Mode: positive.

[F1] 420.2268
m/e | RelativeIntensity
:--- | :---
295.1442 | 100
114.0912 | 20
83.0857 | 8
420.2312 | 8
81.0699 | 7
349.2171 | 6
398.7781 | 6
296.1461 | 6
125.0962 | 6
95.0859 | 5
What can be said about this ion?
Ion formula probably C25H30N3O3+. RT 3.8 min.
Assigned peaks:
- 81.0699 = C6H9+
- 83.0857 = C6H11+
- 95.0859 = C7H11+
- 114.0912 = C6H12NO+
- 125.0962 = C8H13O+
- 295.1442 = C18H19N2O2+ (C7H11NO lost)
- 349.2171 = C24H29O2+ (CHN3O lost)
- 420.2312 = C25H30N3O3+ (precursor)

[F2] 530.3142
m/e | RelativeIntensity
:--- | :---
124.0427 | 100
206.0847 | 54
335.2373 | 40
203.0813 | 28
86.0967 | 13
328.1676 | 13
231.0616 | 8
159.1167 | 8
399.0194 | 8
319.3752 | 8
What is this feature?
Small ions: 159.1167 C12H15+, 86.0967 C5H12N+. No confident formula. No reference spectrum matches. RT 3.6 min.

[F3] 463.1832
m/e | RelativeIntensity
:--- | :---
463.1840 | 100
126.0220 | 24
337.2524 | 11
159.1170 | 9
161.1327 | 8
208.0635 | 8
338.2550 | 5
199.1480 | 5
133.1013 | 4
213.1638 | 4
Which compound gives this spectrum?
[M+Na]+ of C24H28N2O6; a weak lead is Diferuloyl putrescine, COc1cc(C=CC(=O)NCCCCNC(=O)C=Cc2ccc(O)c(OC)c2)ccc1O or something close to it. This ion alone may not settle the call. RT 3.8 min.
Assigned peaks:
- 133.1013 = C10H13+
- 159.1170 = C12H15+
- 161.1327 = C12H17+
- 199.1480 = C15H19+
- 208.0635 = C13H8N2O+•
- 213.1638 = C16H21+
- 463.1840 = C24H28N2NaO6+ (precursor)

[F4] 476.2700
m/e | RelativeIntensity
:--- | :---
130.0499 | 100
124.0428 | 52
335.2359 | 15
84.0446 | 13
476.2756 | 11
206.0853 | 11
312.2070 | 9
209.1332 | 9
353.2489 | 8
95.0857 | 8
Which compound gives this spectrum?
Small ions: 130.0499 C5H8NO3+, 95.0857 C7H11+, 84.0446 C4H6NO+. No confident formula. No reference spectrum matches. RT 3.7 min.

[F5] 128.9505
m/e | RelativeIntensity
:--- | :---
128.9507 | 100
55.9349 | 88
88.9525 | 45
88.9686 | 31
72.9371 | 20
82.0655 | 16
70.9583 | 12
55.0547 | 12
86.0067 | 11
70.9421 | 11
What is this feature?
Likely inorganic or metal-containing ion. RT 3.6 min.

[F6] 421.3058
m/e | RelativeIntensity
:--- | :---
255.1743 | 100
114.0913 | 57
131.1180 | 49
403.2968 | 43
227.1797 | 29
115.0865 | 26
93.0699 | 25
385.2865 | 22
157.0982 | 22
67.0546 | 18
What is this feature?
Precursor loses H2O to 403.2968, 2 H2O to 385.2865. Tentative formulas, best first: C24H41N2O4+, score 0.97. The first would be C24H40N2O4 as [M+H]+. Under C24H41N2O4+: fragment formulas: 403.2968 C24H39N2O3+, 385.2865 C24H37N2O2+, 227.1797 C17H23+, 157.0982 C7H13N2O2+, 131.1180 C6H15N2O+, 115.0865 C5H11N2O+, 114.0913 C6H12NO+, 93.0699 C7H9+, 67.0546 C5H7+. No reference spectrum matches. RT 3.7 min.

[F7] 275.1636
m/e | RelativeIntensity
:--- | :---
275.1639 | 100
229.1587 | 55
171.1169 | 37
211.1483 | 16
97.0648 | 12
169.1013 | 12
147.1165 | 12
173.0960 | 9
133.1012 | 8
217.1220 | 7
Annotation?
[M+H]+ of C17H22O3; a weak lead is CC12CCCC3(OC1=O)C2CC=C1CC(=O)CCC13C or something close to it. RT 3.6 min.
Assigned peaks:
- 97.0648 = C6H9O+ (C11H14O2 lost)
- 133.1012 = C10H13+ (C7H10O3 lost)
- 147.1165 = C11H15+ (C6H8O3 lost)
- 169.1013 = C13H13+ (C4H10O3 lost)
- 171.1169 = C13H15+ (C4H8O3 lost)
- 173.0960 = C12H13O+ (C5H10O2 lost)
- 211.1483 = C16H19+ (CH2O2 + H2O lost)
- 217.1220 = C14H17O2+ (C3H6O lost)
- 229.1587 = C16H21O+ (CH2O2 lost)
- 275.1639 = C17H23O3+ (precursor)
Candidates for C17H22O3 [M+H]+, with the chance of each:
- CC12CCCC3(OC1=O)C2CC=C1CC(=O)CCC13C, p=0.15
- CC1(C(=O)O)CCCC2(C)C3=CC(=O)CCC3=CCC12, p=0.07
- CC12CCC(=O)C=C1CCC1C2=CCCC1(C)C(=O)O, p=0.06
- CC1C(=O)CCC2(C)C1=CCC1(C(=O)O)CCCC=C21, p=0.05
- other, p=0.67

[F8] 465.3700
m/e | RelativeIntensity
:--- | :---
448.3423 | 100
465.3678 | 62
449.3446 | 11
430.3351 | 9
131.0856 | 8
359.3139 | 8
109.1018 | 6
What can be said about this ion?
Ion C27H49N2O4+, likely [M+H]+ of C27H48N2O4; structure open. Class: Steroids and steroid derivatives. RT 3.7 min.
Assigned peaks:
- 109.1018 = C8H13+
- 131.0856 = C10H11+
- 448.3423 = C27H46NO4+ (NH3 lost)
- 465.3678 = C27H49N2O4+ (precursor)
Candidates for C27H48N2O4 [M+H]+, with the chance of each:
- CC(CCC(=O)NCCCN)C1CCC2C3C(O)C(O)C4CC(O)CCC4(C)C3CCC12C (in silico), p=0.15
- CC(CCC(=O)NCCCN)C1C(O)CC2C3C(O)CC4CC(O)CCC4(C)C3CCC21C (in silico), p=0.04
- other, p=0.81

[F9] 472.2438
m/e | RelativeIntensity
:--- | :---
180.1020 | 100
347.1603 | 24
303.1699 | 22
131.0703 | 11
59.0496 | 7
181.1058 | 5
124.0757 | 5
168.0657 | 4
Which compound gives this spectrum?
Composition C25H34N3O6+; not identified further. This scan alone may not settle the call. RT 3.8 min.
Assigned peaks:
- 59.0496 = C3H7O+
- 124.0757 = C7H10NO+
- 131.0703 = C6H11O3+
- 168.0657 = C8H10NO3+
- 180.1020 = C10H14NO2+
- 303.1699 = C17H23N2O3+ (C8H11NO3 lost)
- 347.1603 = C18H23N2O5+ (C7H11NO lost)

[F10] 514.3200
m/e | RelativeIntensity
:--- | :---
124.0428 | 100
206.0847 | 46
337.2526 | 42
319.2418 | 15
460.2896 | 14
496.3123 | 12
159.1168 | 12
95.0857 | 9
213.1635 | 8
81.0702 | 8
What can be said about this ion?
[M+H]+ of C27H47NO6S; a weak lead is CC(CCC(=O)NCCS(C)(=O)=O)C1CCC2C3C(O)CC4CC(O)CCC4(C)C3CC(O)C12C or something close to it. Class: Steroids and steroid derivatives. RT 3.9 min.
Assigned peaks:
- 81.0702 = C6H9+
- 95.0857 = C7H11+
- 124.0428 = C3H10NO2S+
- 159.1168 = C12H15+
- 206.0847 = C8H16NO3S+
- 213.1635 = C16H21+
- 319.2418 = C24H31+ (C3H17NO6S lost)
- 337.2526 = C24H33O+ (C3H15NO5S lost)
- 460.2896 = C27H42NO3S+ (3 H2O lost)
Candidates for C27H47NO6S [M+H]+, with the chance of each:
- CC(CCC(=O)NCCS(C)(=O)=O)C1CCC2C3C(O)CC4CC(O)CCC4(C)C3CC(O)C12C, p=0.25
- CC(CCC(=O)NCCS(C)(=O)=O)C1CCC2C3C(O)C(O)C4CC(O)CCC4(C)C3CCC12C (in silico), p=0.06
- other, p=0.69

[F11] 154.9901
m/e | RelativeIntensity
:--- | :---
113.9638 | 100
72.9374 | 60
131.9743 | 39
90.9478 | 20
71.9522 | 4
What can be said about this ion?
Likely inorganic or metal-containing ion. RT 3.7 min.

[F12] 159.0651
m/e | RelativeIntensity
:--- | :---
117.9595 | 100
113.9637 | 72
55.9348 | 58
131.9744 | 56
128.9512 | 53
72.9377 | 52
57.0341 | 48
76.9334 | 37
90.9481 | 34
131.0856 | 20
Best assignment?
Ion formula probably C7H11O4+. This scan alone may not settle the call. Much of the strong signal is not assigned to this ion. RT 3.6 min.

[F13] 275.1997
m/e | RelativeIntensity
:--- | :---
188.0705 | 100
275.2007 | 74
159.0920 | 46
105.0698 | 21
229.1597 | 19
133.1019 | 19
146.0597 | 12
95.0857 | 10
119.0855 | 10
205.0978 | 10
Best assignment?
Composition C18H27O2+; not identified further. This scan alone may not settle the call. RT 3.7 min.

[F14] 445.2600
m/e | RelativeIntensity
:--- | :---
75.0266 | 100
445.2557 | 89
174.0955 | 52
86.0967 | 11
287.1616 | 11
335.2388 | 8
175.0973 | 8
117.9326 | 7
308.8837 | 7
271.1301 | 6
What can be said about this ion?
Small ions: 86.0967 C5H12N+. No confident formula. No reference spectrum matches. RT 3.8 min.

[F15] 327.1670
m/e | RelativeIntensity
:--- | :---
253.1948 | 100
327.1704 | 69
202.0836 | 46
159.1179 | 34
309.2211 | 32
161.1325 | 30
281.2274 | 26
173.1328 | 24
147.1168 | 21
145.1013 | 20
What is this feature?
Ion formula probably C17H24N2NaO3+. This scan alone may not settle the call. RT 3.9 min.
Assigned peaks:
- 145.1013 = C11H13+ (C6H11N2NaO3 lost)
- 147.1168 = C11H15+ (C6H9N2NaO3 lost)
- 159.1179 = C12H15+ (C5H9N2NaO3 lost)
- 161.1325 = C12H17+ (C5H7N2NaO3 lost)
- 173.1328 = C13H17+ (C4H7N2NaO3 lost)
- 202.0836 = C10H13NNaO2+ (C7H11NO lost)
- 327.1704 = C17H24N2NaO3+ (precursor)

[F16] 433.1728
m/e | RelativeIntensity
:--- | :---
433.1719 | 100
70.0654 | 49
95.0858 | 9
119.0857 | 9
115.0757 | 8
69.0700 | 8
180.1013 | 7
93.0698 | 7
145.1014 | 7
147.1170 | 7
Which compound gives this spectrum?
Tentatively COc1cc(C=CC(=O)NCCCCNC(=O)C=Cc2ccc(O)cc2)ccc1O (C23H26N2O5, [M+Na]+). This ion alone may not settle the call. RT 3.7 min.
Assigned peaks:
- 69.0700 = C5H9+
- 70.0654 = C4H8N+
- 93.0698 = C7H9+
- 95.0858 = C7H11+
- 115.0757 = C6H11O2+
- 119.0857 = C9H11+
- 145.1014 = C11H13+
- 147.1170 = C11H15+
- 180.1013 = C10H14NO2+
- 433.1719 = C23H26N2NaO5+ (precursor)

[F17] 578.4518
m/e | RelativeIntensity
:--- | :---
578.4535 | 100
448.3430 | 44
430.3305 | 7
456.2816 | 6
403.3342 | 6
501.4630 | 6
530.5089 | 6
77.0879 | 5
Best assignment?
Tentatively CC(=O)NCCCCNCCCNC(=O)CCC(C)C1CCC2C3C(O)C(O)C4CC(O)CCC4(C)C3CCC12C (C33H59N3O5, [M+H]+). RT 3.7 min.
Assigned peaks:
- 430.3305 = C27H44NO3+ (C6H16N2O2 lost)
- 448.3430 = C27H46NO4+ (C6H14N2O lost)
- 578.4535 = C33H60N3O5+ (precursor)
Candidates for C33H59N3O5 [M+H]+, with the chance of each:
- CC(=O)NCCCCNCCCNC(=O)CCC(C)C1CCC2C3C(O)C(O)C4CC(O)CCC4(C)C3CCC12C, p=0.65
- other, p=0.35

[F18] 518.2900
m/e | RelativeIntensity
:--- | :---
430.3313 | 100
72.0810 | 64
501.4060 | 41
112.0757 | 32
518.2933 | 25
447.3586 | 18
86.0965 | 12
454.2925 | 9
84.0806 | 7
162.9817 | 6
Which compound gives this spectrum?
Ion C27H45NNaO5S+, likely [M+Na]+ of C27H45NO5S; structure open. This ion alone may not settle the call. RT 3.6 min.
Assigned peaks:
- 72.0810 = C4H10N+
- 84.0806 = C5H10N+
- 86.0965 = C5H12N+
- 112.0757 = C6H10NO+
- 162.9817 = C6H4NaO2S+
- 454.2925 = C26H41NNaO4+ (CH4OS lost)
- 518.2933 = C27H45NNaO5S+ (precursor)

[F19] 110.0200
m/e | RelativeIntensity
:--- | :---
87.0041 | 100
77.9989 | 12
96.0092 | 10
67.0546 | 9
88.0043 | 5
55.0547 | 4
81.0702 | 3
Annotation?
Likely magnesium adduct ion: MgC2H4N3O+. This scan alone may not settle the call. RT 3.9 min.

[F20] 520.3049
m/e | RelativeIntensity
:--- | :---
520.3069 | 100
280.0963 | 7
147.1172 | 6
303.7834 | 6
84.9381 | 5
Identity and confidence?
Ion formula probably C27H47NNaO5S+. This ion alone may not settle the call. RT 3.7 min.

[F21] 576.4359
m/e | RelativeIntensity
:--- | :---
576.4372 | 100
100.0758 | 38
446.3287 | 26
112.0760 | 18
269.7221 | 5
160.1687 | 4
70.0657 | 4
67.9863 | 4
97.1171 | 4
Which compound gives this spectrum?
Small ions: 112.0760 C6H10NO+, 100.0758 C5H10NO+, 70.0657 C4H8N+. Tentative formulas, best first: C33H58N3O5+, score 0.30. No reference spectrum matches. RT 3.8 min.

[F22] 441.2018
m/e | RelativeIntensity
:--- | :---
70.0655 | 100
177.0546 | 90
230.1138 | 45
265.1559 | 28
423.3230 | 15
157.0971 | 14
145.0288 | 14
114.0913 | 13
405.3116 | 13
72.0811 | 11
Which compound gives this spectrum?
[M+H]+ of C24H28N2O6; probably Diferuloyl putrescine, COc1cc(C=CC(=O)NCCCCNC(=O)C=Cc2ccc(O)c(OC)c2)ccc1O or a near isomer. RT 3.7 min.
Assigned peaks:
- 70.0655 = C4H8N+
- 72.0811 = C4H10N+
- 114.0913 = C6H12NO+
- 145.0288 = C9H5O2+
- 157.0971 = C7H13N2O2+
- 177.0546 = C10H9O3+
- 265.1559 = C14H21N2O3+ (C10H8O3 lost)
Candidates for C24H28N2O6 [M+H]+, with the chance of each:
- Diferuloyl putrescine, COc1cc(C=CC(=O)NCCCCNC(=O)C=Cc2ccc(O)c(OC)c2)ccc1O, p=0.44
- COc1ccc(C=CC(=O)NCCCCNC(=O)C=Cc2ccc(OC)c(O)c2)cc1O, p=0.07
- other, p=0.49

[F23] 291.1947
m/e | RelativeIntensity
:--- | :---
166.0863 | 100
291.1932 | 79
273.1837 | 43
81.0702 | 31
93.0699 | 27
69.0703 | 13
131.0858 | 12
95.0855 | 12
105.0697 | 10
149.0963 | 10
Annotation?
Precursor loses H2O to 273.1837. Small ions: 149.0963 C10H13O+, 131.0858 C10H11+, 105.0697 C8H9+, 95.0855 C7H11+, 93.0699 C7H9+, 81.0702 C6H9+, 69.0703 C5H9+. No confident formula. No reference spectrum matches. RT 3.6 min.

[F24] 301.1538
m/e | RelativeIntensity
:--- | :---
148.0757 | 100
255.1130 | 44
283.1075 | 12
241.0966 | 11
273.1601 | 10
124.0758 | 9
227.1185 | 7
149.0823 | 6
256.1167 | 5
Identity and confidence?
Ion formula probably C17H21N2O3+. This scan alone may not settle the call. RT 3.6 min.
Assigned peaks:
- 124.0758 = C7H10NO+ (C10H11NO2 lost)
- 148.0757 = C9H10NO+ (C8H11NO2 lost)
- 227.1185 = C14H15N2O+ (C3H6O2 lost)
- 241.0966 = C14H13N2O2+ (C3H8O lost)
- 255.1130 = C15H15N2O2+ (C2H6O lost)
- 273.1601 = C16H21N2O2+ (CO lost)

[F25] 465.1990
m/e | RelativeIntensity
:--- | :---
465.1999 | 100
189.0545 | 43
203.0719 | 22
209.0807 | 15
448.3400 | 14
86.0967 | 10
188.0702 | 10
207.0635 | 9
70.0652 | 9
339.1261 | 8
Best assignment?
Ion C24H30N2NaO6+, likely [M+Na]+ of C24H30N2O6; structure open. This ion alone may not settle the call. RT 3.6 min.
Assigned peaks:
- 70.0652 = C4H8N+
- 86.0967 = C5H12N+
- 188.0702 = C11H10NO2+
- 189.0545 = C11H9O3+
- 207.0635 = C9H12NaO4+
- 209.0807 = C11H13O4+
- 339.1261 = C23H17NO2+•
- 465.1999 = C24H30N2NaO6+ (precursor)

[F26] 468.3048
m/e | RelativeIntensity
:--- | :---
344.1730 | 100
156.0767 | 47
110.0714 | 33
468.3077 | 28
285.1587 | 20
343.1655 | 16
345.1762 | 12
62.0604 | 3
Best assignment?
Composition C24H42N3O6+; not identified further. This scan alone may not settle the call. RT 3.6 min.

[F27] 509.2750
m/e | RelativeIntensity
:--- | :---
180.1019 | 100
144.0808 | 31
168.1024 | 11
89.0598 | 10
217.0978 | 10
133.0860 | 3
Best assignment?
Small ions: 144.0808 C10H10N+, 89.0598 C4H9O2+. Tentative formulas, best first: C28H37N4O5+, score 0.15. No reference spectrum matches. RT 3.9 min.

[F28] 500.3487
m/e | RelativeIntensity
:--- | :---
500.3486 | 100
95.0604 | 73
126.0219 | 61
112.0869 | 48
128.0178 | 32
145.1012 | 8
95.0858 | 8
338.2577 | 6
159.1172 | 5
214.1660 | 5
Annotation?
Ion formula probably C27H48NO7+. What was isolated is the M+2 isotope of that ion. RT 3.8 min.

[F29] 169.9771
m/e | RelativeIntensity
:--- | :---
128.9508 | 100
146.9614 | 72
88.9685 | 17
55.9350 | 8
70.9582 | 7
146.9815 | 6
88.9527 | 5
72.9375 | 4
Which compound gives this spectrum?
Likely inorganic or metal-containing ion. RT 3.6 min.

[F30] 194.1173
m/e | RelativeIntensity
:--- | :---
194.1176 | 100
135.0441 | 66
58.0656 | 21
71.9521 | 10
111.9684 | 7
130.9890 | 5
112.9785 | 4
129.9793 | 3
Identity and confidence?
Ion C11H16NO2+, likely [M]+ of C11H16NO2; structure open. RT 3.9 min.
Assigned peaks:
- 58.0656 = C3H8N+ (C8H8O2 lost)
- 135.0441 = C8H7O2+ (C3H9N lost)
- 194.1176 = C11H16NO2+ (precursor)
Candidates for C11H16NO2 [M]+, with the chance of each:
- (4-carboxyphenyl)methyl-trimethylazanium, C[N+](C)(C)Cc1ccc(C(=O)O)cc1, p=0.48
- (3-carboxyphenyl)methyl-trimethylazanium, C[N+](C)(C)Cc1cccc(C(=O)O)c1, p=0.03
- other, p=0.49

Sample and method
Species: Rattus norvegicus
Acquired on: Q Exactive
Preparation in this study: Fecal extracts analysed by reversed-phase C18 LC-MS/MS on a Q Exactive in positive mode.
Material: feces
Treatment: control diet
Project: ONR Primary - Rat - fecal
Repository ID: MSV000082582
